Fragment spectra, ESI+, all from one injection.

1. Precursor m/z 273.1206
56.965	4
73.029	4	C3H5O2+
91.968	4
107.049	11	C7H7O+
113.072	3
119.049	7	C8H7O+
123.044	4	C7H7O2+
137.023	8	C7H5O3+
139.039	68	C7H7O3+
147.044	5	C9H7O2+
151.039	10	C8H7O3+
245.080	4
273.120	100	C13H18N2NaO3+ (precursor)
What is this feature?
Ion C13H18N2NaO3+, likely [M+Na]+ of C13H18N2O3; structure open. This scan alone may not settle the call. Estimated probability 0.73. Elutes at 0.6 min.

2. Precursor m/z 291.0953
91.963	4
95.049	2
98.096	2
119.049	3
121.029	6	C7H5O2+
123.044	14	C7H7O2+
139.039	100	C7H7O3+
147.045	2
149.973	3
151.039	5	C8H7O3+
165.056	3
273.076	7
291.095	43	C12H16N2NaO5+ (precursor)
What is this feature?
Ion formula probably C12H16N2NaO5+. Another ion of the same compound would help confirm this. Estimated probability 0.77. Elutes at 0.8 min.

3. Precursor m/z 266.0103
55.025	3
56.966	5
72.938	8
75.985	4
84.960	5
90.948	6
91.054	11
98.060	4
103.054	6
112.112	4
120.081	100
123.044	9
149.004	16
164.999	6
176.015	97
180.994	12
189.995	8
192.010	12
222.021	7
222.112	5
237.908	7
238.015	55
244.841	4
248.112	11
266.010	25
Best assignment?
Reads as iron adduct ion (FeC10H12NO4+). Estimated probability 0.74. Elutes at 0.6 min.

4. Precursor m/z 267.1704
55.055	2
72.082	100	C4H10N+
73.065	1
89.108	5	C4H13N2+
114.091	3
126.999	1
137.060	89	C8H9O2+
179.070	21	C10H11O3+ loss of C4H12N2
250.144	88	C14H20NO3+ loss of NH3
267.170	79	C14H23N2O3+ (precursor)
Best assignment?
[M+H]+ of C14H22N2O3, probably COc1cc(CCC(=O)NCCCCN)ccc1O. Estimated probability 0.77. Elutes at 0.7 min.
Ranked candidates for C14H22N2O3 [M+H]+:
- 0.77 COc1cc(CCC(=O)NCCCCN)ccc1O
- 0.23 none of these

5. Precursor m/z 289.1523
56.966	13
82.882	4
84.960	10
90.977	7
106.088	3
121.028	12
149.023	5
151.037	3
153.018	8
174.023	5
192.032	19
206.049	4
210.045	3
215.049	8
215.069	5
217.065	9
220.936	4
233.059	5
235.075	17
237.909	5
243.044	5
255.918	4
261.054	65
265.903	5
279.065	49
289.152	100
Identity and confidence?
The ion is C14H22N2NaO3+. Another ion of the same compound would help confirm this. Some main peaks are unassigned, so the spectrum may be mixed. Elutes at 0.7 min.

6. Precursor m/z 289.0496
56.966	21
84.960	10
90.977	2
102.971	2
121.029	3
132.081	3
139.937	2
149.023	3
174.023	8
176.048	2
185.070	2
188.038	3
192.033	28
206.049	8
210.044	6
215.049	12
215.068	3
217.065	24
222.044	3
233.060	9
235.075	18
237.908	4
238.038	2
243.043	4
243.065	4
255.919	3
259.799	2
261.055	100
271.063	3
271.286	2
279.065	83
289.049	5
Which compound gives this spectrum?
Losses from the precursor: CO to 261.055, C2H2O3 to 215.049. Elutes at 0.8 min.

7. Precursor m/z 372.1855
55.019	6	C3H3O+
57.034	12	C3H5O+
61.029	16	C2H5O2+
69.034	19	C4H5O+
73.029	84	C3H5O2+
81.034	6	C5H5O+
85.029	100	C4H5O2+
87.044	4
90.899	4
91.040	6	C3H7O3+
97.029	41	C5H5O2+
99.044	7	C5H7O2+
103.039	6	C4H7O3+
109.028	8	C6H5O2+
115.039	29	C5H7O3+
127.039	32	C6H7O3+
133.049	27	C5H9O4+
145.049	50	C6H9O4+
163.059	20	C6H11O5+
210.050	14
223.117	13	C9H19O6+
259.080	14
262.174	4
295.101	19
Annotation?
Tentatively CCCOC1OC(COC2OCC(O)C(O)C2O)C(O)C(O)C1O or a related isomer (C14H26O10, [M+NH4]+). Class: Organooxygen compounds. Estimated probability 0.50. Elutes at 0.6 min.
Ranked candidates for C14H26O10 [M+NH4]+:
- 0.25 CCCOC1OC(COC2OCC(O)C(O)C2O)C(O)C(O)C1O
- 0.04 CC(C)OC1OC(COC2OCC(O)C(O)C2O)C(O)C(O)C1O
- 0.71 none of these

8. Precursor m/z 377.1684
56.966	2
91.963	2
104.867	2
135.044	2
143.031	7	C4H8NaO4+
145.028	3
163.039	19	C9H7O3+
185.021	9	C9H6NaO3+
197.042	4	C7H10NaO5+
215.052	19	C7H12NaO6+
215.115	14	C11H16N2NaO+
227.115	3
249.085	2
257.126	100	C13H18N2NaO2+
261.054	6
278.700	2
341.144	5
377.167	75	C17H26N2NaO6+ (precursor)
Annotation?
Ion C17H26N2NaO6+, likely [M+Na]+ of C17H26N2O6; structure open. Estimated probability 0.88. Elutes at 0.7 min.

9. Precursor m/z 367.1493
69.034	5	C4H5O+
85.029	10	C4H5O2+
97.028	5	C5H5O2+
103.039	6	C4H7O3+
118.065	8	C8H8N+
130.065	30	C9H8N+
131.034	9	C5H7O4+
132.081	19	C9H10N+
144.080	38	C10H10N+
146.060	69	C9H8NO+
156.081	34	C11H10N+
168.081	16	C12H10N+
170.060	11	C11H8NO+
172.060	8	C7H10NO4+
183.091	22	C12H11N2+
184.076	6	C12H10NO+
188.070	91	C11H10NO2+
198.091	6	C13H12NO+
202.086	11	C12H12NO2+
210.092	5	C14H12NO+
218.064	14
229.097	90	C13H13N2O2+
230.081	10	C13H12NO3+
240.101	6	C15H14NO2+
254.080	5
258.111	19	C12H18O6+•
271.108	6	C15H15N2O3+ loss of C2H8O4
276.123	23	C15H18NO4+ loss of C2H5NO3
296.090	7
303.133	8
313.118	6	C17H17N2O4+ loss of 3 H2O
314.103	5	C17H16NO5+ loss of 2 H2O + NH3
331.129	21	C17H19N2O5+ loss of 2 H2O
332.112	38
349.139	100
367.149	23	C17H23N2O7+ (precursor)
What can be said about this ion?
The ion is C17H23N2O7+. Estimated probability 1.00. Elutes at 0.7 min.

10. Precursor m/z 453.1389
67.985	3
85.029	7	C4H5O2+
119.049	4
121.028	5	C7H5O2+
122.886	4
123.044	16	C7H7O2+
139.039	100	C7H7O3+
151.039	9	C8H7O3+
163.039	4
181.050	3
205.051	4
226.965	5
244.974	4
246.021	3
273.076	22	C15H13O5+
283.081	5	C13H15O7+
291.087	16	C15H15O6+
384.288	4
Annotation?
Tentatively Catechin 7-O-glucopyranoside, OCC1OC(Oc2cc(O)c3c(c2)OC(c2ccc(O)c(O)c2)C(O)C3)C(O)C(O)C1O or a related isomer (C21H24O11, [M+H]+). Estimated probability 0.52. Elutes at 0.8 min.
Ranked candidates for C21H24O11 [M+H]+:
- 0.26 Catechin-5-O-glucoside, OCC1OC(Oc2cc(O)cc3c2CC(O)C(c2ccc(O)c(O)c2)O3)C(O)C(O)C1O
- 0.13 Catechin 7-O-glucopyranoside, OCC1OC(Oc2cc(O)c3c(c2)OC(c2ccc(O)c(O)c2)C(O)C3)C(O)C(O)C1O
- 0.06 Catechin 3'-glucoside, OCC1OC(Oc2cc(C3Oc4cc(O)cc(O)c4CC3O)ccc2O)C(O)C(O)C1O
- 0.05 Catechin 4'-O-glucopyranoside, OCC1OC(Oc2ccc(C3Oc4cc(O)cc(O)c4CC3O)cc2O)C(O)C(O)C1O
- 0.05 OCC1OC(CO)(OC2Cc3c(O)cc(O)cc3OC2c2ccc(O)c(O)c2)C(O)C1O
- 0.45 none of these

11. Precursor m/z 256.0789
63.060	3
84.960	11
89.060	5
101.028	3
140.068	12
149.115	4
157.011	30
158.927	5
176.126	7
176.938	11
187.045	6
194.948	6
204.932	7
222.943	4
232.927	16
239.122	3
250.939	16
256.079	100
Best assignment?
Ion C9H15NNaO6+, likely [M+Na]+ of C9H15NO6; structure open. Elutes at 0.7 min.

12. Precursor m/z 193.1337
72.082	25	C4H10N+
95.050	2
105.034	100	C7H5O+ loss of C4H12N2
122.060	2
134.060	8	C8H8NO+ loss of C3H9N
176.107	88	C11H14NO+ loss of NH3
193.134	28	C11H17N2O+ (precursor)
Identity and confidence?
[M+H]+ of C11H16N2O; best candidate, uncertain: Aminobutyl benzamide, NCCCCNC(=O)c1ccccc1. Estimated probability 0.68. Elutes at 0.8 min.
Ranked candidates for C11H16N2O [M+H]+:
- 0.68 Aminobutyl benzamide, NCCCCNC(=O)c1ccccc1
- 0.32 none of these

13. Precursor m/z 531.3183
58.066	2
72.082	1
84.081	2
100.076	4
112.112	7	C7H14N+
123.044	18	C7H7O2+
129.139	3
130.123	1
136.076	1
165.055	17	C9H9O3+
221.129	1
222.112	100	C12H16NO3+
293.186	38	C16H25N2O3+
367.270	1
531.318	57	C28H43N4O6+ (precursor)
Annotation?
[M+H]+ of C28H42N4O6, probably Kukoamine A, O=C(CCc1ccc(O)c(O)c1)NCCCNCCCCNCCCNC(=O)CCc1ccc(O)c(O)c1. Estimated probability 0.82. Elutes at 0.7 min.
Ranked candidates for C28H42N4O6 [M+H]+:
- 0.82 Kukoamine A, O=C(CCc1ccc(O)c(O)c1)NCCCNCCCCNCCCNC(=O)CCc1ccc(O)c(O)c1
- 0.14 Kukoamine B, NCCCN(CCCCNCCCNC(=O)CCc1ccc(O)c(O)c1)C(=O)CCc1ccc(O)c(O)c1
- 0.04 none of these

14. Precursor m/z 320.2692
58.066	2
100.112	100	C6H14N+
105.034	4
161.079	1
254.100	1
258.095	3
302.121	14
320.269	44	C19H34N3O+ (precursor)
Identity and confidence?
Ion formula probably C19H34N3O+. Estimated probability 0.67. Elutes at 0.7 min.
Ranked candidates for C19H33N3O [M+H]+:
- 0.09 N,N-bis[2-(diethylamino)ethyl]benzamide, CCN(CC)CCN(CCN(CC)CC)C(=O)c1ccccc1
- 0.03 CN(C)CCCCN(CCCCN(C)C)C(=O)c1ccccc1 (in silico)
- 0.88 none of these

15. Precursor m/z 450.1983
55.019	7	C3H3O+
57.034	14	C3H5O+
61.029	19	C2H5O2+
69.034	28	C4H5O+
73.029	100	C3H5O2+
81.034	6	C5H5O+
85.029	99	C4H5O2+
87.045	7	C4H7O2+
91.040	6	C3H7O3+
97.029	68	C5H5O2+
109.028	8	C6H5O2+
115.039	38	C5H7O3+
121.065	55	C8H9O+
127.039	43	C6H7O3+
133.050	41	C5H9O4+
145.050	52	C6H9O4+
145.065	9	C10H9O+
159.080	7	C11H11O+
163.060	20	C6H11O5+
163.074	6
175.076	12	C11H11O2+
187.076	16	C12H11O2+
205.086	17	C12H13O3+
217.087	20	C13H13O3+
223.061	6	C11H11O5+
229.086	7	C14H13O3+
235.096	11	C13H15O4+
241.071	6	C11H13O6+
247.097	7	C14H15O4+
253.107	8	C13H17O5+
259.082	16	C11H15O7+
265.106	12
277.093	6	C11H17O8+
295.103	12	C11H19O9+
301.127	7
450.196	22	C19H32NO11+ (precursor)
Best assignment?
Tentatively OCC1OC(OCCc2ccc(O)cc2)C(OC2OCC(O)C(O)C2O)C(O)C1O or a related isomer (C19H28O11, [M+NH4]+). Estimated probability 0.52. Elutes at 0.8 min.
Ranked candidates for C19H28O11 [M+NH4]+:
- 0.29 OCC1OC(OCCc2ccc(O)cc2)C(OC2OCC(O)C(O)C2O)C(O)C1O
- 0.09 OCCc1ccc(OC2OC(COC3OCC(O)C(O)C3O)C(O)C(O)C2O)cc1
- 0.08 Oc1ccc(CCOC2OC(COC3OCC(O)C(O)C3O)C(O)C(O)C2O)cc1
- 0.03 Darendoside A, OCC1OC(OCCc2ccc(O)cc2)C(OC2OCC(O)(CO)C2O)C(O)C1O
- 0.51 none of these

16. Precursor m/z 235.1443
72.082	7	C4H10N+
88.957	3
89.108	9	C4H13N2+
91.963	3
119.049	5	C8H7O+
147.044	100	C9H7O2+ coumaroyl acylium
211.940	3
218.118	14	C13H16NO2+ loss of NH3
235.144	12	C13H19N2O2+ (precursor)
Annotation?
[M+H]+ of C13H18N2O2, probably Coumaroyl putrescin, NCCCCNC(=O)C=Cc1ccc(O)cc1. Estimated probability 0.90. Elutes at 0.8 min.
Ranked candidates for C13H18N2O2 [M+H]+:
- 0.90 Coumaroyl putrescin, NCCCCNC(=O)C=Cc1ccc(O)cc1
- 0.10 none of these

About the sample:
Species: Solanum tuberosum
Acquired on: Orbitrap
Run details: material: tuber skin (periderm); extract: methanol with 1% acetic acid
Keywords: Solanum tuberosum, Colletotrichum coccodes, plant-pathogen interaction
